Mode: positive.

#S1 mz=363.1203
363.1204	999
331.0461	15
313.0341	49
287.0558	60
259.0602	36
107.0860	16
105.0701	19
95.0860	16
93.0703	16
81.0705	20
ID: Low-mass fragments fit 107.0860 C8H11+, 105.0701 C8H9+, 95.0860 C7H11+, 93.0703 C7H9+, 81.0705 C6H9+. Formula: undetermined. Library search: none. Collision energy 27.5.

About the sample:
Species named by the depositors: Rhynchosia volubilis
MS platform: Q Exactive
Dataset: Reference metabolome of Rhynchosia volubilis, several tissues, redundant spectra removed
